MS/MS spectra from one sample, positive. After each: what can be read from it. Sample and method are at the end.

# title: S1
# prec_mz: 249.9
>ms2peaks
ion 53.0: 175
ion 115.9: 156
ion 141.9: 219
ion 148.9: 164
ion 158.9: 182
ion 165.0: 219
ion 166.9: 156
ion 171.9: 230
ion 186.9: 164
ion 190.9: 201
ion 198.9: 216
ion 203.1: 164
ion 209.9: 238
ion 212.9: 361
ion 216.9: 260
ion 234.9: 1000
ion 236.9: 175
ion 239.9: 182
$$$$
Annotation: Reads as inorganic or metal-containing ion. Estimated probability 0.65. Retention time: 1.3 min.

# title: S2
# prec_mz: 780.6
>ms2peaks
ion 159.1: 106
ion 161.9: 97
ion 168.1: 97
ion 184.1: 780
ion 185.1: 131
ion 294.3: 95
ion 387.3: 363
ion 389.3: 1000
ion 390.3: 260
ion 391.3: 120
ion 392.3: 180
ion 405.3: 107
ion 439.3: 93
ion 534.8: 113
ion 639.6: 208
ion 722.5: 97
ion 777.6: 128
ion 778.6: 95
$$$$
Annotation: Tentative composition C45H83NO7P+. Estimated probability 0.75. Retention time: 9.2 min.

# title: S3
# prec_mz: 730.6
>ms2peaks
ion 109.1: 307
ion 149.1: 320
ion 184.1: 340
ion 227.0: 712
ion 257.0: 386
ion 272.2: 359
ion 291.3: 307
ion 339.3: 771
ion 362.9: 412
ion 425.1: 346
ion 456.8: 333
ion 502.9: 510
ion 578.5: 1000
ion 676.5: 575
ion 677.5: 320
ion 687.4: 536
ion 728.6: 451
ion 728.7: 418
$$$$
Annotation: Tentative composition C41H81NO7P+. Retention time: 12.0 min.

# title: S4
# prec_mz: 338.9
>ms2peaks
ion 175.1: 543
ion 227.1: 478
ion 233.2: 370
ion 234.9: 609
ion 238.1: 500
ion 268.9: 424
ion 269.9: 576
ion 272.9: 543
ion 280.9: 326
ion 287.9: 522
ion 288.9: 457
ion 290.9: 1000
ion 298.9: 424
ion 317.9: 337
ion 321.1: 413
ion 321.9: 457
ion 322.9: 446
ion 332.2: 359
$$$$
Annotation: Reads as inorganic or metal-containing ion. Estimated probability 0.65. Retention time: 2.2 min.

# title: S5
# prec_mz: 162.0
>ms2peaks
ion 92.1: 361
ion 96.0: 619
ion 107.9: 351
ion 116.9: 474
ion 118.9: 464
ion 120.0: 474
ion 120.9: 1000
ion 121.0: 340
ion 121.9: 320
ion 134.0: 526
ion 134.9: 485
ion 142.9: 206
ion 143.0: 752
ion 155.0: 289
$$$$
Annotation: Reads as inorganic or metal-containing ion. Estimated probability 0.65. Retention time: 4.1 min.

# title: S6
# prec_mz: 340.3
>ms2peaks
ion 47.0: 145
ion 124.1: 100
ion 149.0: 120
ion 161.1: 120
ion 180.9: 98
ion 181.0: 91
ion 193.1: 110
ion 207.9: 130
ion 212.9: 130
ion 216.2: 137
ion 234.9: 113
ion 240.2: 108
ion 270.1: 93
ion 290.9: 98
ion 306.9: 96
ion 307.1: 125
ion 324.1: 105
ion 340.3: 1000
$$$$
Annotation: Tentative composition C20H38NO3+. This scan alone may not settle the call. Retention time: 5.2 min.

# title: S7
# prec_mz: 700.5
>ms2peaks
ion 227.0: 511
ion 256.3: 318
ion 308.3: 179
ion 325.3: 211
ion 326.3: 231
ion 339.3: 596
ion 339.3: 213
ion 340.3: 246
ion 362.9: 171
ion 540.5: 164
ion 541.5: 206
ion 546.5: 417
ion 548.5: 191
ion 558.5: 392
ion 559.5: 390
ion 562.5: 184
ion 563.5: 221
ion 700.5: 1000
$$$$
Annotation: Tentative composition C39H75NO7P+. Class: Glycerophospholipids. Estimated probability 0.65. Retention time: 9.2 min.

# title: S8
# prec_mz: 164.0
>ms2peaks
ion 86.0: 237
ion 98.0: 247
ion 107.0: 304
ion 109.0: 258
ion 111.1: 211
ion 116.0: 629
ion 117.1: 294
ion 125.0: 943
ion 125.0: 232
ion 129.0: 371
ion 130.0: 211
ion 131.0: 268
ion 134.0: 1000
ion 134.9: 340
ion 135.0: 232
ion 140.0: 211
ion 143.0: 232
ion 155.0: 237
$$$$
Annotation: Reads as inorganic or metal-containing ion. Estimated probability 0.65. Retention time: 2.7 min.

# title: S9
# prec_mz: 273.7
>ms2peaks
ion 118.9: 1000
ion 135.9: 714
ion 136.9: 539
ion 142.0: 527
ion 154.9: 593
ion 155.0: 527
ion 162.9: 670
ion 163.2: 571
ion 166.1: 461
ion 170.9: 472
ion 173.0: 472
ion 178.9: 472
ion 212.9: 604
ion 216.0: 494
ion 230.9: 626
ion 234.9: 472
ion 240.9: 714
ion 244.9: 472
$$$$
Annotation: Reads as inorganic or metal-containing ion. Estimated probability 0.65. Retention time: 6.7 min.

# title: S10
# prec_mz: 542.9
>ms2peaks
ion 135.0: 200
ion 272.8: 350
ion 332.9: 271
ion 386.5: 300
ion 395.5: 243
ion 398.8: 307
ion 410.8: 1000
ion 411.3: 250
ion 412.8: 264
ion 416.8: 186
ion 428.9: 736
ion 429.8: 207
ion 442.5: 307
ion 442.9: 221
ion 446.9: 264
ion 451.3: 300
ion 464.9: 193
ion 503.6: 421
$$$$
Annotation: Reads as inorganic or metal-containing ion. Estimated probability 0.65. Retention time: 2.1 min.

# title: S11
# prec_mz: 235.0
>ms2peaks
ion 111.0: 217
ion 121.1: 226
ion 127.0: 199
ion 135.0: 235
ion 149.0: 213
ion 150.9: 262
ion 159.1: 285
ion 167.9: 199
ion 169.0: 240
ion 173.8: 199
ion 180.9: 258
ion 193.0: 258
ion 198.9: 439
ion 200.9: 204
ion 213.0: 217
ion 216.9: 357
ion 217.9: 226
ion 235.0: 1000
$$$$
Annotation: Reads as inorganic or metal-containing ion. Estimated probability 0.65. Retention time: 2.6 min.

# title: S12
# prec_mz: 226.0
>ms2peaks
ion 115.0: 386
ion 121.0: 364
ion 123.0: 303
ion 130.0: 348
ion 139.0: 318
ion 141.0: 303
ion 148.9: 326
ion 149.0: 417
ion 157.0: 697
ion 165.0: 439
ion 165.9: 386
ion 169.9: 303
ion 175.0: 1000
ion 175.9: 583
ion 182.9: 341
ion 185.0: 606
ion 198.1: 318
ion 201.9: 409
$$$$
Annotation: Reads as inorganic or metal-containing ion. Estimated probability 0.65. Retention time: 4.1 min.

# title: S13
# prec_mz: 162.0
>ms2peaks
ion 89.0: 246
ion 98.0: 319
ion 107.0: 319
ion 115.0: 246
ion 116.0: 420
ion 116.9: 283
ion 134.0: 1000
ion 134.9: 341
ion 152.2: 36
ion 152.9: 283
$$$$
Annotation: Reads as inorganic or metal-containing ion. Estimated probability 0.65. Retention time: 1.4 min.

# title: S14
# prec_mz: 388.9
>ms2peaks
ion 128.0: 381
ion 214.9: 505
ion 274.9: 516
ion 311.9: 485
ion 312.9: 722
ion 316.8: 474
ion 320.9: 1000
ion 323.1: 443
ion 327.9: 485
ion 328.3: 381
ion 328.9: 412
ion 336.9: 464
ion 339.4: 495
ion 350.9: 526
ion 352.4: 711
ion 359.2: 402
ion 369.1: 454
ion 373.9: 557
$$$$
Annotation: Reads as inorganic or metal-containing ion. Estimated probability 0.65. Retention time: 2.4 min.

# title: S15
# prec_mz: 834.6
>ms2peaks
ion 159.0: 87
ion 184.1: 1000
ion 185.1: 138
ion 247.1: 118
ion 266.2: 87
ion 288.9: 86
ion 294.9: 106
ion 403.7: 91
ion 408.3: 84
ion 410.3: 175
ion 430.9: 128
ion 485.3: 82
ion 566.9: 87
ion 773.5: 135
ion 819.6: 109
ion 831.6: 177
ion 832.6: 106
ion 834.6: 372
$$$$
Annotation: A weak lead: PC 40:6, C48H84NO8P, [M+H]+. Estimated probability 0.58. Retention time: 8.6 min.

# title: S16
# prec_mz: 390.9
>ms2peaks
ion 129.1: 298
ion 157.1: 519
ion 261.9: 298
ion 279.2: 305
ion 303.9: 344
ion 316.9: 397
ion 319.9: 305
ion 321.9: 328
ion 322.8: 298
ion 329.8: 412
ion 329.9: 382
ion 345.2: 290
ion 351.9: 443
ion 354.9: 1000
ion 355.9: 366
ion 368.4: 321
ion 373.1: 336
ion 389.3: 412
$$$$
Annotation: Reads as inorganic or metal-containing ion. Estimated probability 0.65. Retention time: 1.3 min.

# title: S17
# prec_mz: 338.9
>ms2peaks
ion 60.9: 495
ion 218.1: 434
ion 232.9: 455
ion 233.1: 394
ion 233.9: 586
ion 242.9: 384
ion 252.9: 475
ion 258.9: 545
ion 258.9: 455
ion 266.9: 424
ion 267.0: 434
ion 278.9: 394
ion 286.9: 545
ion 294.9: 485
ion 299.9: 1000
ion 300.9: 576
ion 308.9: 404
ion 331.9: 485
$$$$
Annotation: Reads as inorganic or metal-containing ion. Estimated probability 0.65. Retention time: 1.3 min.

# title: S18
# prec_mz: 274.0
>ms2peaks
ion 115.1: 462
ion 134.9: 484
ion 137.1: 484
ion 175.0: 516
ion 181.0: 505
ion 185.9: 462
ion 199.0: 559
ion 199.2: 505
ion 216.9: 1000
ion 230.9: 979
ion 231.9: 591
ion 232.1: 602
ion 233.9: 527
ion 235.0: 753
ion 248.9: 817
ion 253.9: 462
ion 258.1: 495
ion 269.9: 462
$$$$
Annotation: Reads as inorganic or metal-containing ion. Estimated probability 0.65. Retention time: 2.6 min.

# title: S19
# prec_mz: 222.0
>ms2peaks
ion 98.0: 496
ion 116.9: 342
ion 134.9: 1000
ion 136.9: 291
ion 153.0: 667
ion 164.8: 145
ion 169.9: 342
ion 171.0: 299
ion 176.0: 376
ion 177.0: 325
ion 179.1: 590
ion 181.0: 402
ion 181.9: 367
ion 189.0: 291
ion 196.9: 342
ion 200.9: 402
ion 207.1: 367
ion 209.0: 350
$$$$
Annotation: Reads as inorganic or metal-containing ion. Estimated probability 0.65. Retention time: 1.5 min.

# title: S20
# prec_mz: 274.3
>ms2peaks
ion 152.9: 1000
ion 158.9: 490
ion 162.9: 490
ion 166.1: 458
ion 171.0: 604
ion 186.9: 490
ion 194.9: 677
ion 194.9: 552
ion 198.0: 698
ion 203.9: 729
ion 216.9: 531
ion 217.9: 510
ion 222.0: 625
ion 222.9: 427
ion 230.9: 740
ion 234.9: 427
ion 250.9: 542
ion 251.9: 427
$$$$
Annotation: Tentative composition C16H36NO2+. Retention time: 1.4 min.

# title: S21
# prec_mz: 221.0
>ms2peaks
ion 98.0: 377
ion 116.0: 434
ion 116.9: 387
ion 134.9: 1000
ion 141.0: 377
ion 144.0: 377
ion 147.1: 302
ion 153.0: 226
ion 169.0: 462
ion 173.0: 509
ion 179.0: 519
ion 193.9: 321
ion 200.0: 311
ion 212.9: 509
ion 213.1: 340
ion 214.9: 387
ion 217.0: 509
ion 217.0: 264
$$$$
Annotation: Reads as inorganic or metal-containing ion. Estimated probability 0.65. Retention time: 2.0 min.

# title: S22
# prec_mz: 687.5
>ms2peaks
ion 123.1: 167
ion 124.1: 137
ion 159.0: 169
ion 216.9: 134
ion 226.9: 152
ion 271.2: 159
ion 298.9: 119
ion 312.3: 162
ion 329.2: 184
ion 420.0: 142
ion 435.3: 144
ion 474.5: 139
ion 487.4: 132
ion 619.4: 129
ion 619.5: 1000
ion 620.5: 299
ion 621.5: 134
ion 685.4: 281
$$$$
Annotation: Reads as inorganic or metal-containing ion. This scan alone may not settle the call. Estimated probability 0.68. Retention time: 10.7 min.

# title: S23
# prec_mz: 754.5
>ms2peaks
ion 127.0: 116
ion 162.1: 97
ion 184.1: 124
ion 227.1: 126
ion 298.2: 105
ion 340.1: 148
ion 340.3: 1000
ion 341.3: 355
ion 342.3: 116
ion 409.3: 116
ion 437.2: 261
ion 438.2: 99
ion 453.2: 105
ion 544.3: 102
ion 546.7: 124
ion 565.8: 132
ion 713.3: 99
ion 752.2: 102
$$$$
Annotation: Tentative composition C41H73NO9P+. Retention time: 5.0 min.

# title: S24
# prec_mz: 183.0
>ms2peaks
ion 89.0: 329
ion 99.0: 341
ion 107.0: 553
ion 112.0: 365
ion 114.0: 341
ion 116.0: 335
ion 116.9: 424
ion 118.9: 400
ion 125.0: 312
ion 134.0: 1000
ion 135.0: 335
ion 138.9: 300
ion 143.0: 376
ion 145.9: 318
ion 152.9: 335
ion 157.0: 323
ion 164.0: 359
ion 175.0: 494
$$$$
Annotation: Reads as inorganic or metal-containing ion. Estimated probability 0.65. Retention time: 2.5 min.

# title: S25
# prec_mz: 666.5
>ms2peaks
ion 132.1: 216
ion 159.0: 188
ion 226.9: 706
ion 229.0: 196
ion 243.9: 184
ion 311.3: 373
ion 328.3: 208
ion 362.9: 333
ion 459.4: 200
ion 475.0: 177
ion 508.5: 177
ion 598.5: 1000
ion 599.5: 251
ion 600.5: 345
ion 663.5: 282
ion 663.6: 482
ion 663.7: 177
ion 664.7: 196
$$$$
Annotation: Reads as inorganic or metal-containing ion. Estimated probability 0.65. Retention time: 11.1 min.

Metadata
Organism listed for the study: Bryozoan and Tunicates
Acquired on: maXis
Preparation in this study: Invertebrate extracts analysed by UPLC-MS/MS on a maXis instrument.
Study design: Extracts of bryozoan and tunicate invertebrates from a reef were profiled by UPLC-MS/MS for molecular networking.
Material: invertebrate extract (bryozoan or tunicate)
Method: UPLC-MS/MS, maXis
Data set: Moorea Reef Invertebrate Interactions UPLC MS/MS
Tags: SILAC, Yeast
